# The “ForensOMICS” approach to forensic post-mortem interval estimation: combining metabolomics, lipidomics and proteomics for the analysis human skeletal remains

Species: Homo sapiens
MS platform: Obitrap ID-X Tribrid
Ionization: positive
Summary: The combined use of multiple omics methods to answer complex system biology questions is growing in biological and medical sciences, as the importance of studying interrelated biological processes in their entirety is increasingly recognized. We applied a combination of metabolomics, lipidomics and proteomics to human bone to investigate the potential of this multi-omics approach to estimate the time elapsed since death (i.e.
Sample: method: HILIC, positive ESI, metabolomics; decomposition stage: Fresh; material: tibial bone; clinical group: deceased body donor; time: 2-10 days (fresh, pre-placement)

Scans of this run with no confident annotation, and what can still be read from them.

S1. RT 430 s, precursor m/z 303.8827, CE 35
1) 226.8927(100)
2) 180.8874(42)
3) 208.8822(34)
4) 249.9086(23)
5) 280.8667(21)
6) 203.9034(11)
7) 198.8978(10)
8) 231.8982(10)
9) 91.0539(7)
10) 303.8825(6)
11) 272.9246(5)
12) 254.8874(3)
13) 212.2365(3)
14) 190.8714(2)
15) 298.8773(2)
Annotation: Reads as inorganic or metal-containing ion. (p = 0.80)

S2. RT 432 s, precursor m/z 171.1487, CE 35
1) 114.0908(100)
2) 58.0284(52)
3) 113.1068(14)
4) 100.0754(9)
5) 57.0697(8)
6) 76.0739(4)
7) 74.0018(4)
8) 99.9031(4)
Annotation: C9H19N2O+; most likely C9H18N2O as [M+H]+. No structure assigned. (p = 0.74).
Peak assignments: 57.0697 C4H9+ | 58.0284 C2H4NO+ | 100.0754 C5H10NO+ | 113.1068 C6H13N2+ | 114.0908 C6H12NO+

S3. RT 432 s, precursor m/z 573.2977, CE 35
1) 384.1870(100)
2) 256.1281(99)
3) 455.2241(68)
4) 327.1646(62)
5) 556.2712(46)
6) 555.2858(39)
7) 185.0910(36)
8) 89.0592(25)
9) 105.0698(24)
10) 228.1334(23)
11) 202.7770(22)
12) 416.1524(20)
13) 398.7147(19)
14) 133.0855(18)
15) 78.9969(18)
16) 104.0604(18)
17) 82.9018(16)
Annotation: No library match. No formula scored well. Neutral losses: NH3 to 556.2712, H2O to 555.2858.

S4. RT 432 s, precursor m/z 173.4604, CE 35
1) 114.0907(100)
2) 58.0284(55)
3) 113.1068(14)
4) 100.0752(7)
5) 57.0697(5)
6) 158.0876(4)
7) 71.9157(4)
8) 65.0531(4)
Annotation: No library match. No formula scored well. The spectrum may be mixed.

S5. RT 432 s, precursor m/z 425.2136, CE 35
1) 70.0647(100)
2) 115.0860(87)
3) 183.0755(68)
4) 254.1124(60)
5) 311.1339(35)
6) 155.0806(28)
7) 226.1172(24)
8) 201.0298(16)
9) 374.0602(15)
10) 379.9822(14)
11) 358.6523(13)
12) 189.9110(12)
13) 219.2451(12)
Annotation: C18H29N6O6+; most likely C18H28N6O6 as [M+H]+. No structure assigned. (p = 0.77).
Peak assignments: 70.0647 C4H8N+ | 115.0860 C5H11N2O+ | 155.0806 C7H11N2O2+ | 183.0755 C8H11N2O3+ | 226.1172 C10H16N3O3+ | 254.1124 C11H16N3O4+ | 311.1339 C13H19N4O5+

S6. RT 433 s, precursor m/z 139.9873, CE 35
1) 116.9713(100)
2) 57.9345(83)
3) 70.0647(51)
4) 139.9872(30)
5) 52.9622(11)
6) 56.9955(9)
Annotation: Reads as inorganic or metal-containing ion. (p = 0.65)

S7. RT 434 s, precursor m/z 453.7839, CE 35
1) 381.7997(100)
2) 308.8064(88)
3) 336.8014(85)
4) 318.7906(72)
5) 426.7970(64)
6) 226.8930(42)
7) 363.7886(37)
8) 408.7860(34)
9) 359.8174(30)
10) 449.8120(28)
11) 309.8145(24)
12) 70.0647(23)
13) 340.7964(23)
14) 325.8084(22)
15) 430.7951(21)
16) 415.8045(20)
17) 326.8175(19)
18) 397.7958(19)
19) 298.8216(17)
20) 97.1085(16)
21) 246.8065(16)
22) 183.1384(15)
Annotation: Reads as inorganic or metal-containing ion. (p = 0.80)

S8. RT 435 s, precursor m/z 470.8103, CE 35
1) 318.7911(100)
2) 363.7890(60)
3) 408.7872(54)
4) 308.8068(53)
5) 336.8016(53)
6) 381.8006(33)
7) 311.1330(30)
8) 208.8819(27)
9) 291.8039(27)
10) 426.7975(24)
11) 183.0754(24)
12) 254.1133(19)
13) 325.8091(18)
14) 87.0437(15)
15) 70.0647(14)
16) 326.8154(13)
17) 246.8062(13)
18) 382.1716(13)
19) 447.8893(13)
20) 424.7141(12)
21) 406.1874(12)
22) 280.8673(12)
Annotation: Reads as inorganic or metal-containing ion. (p = 0.80)
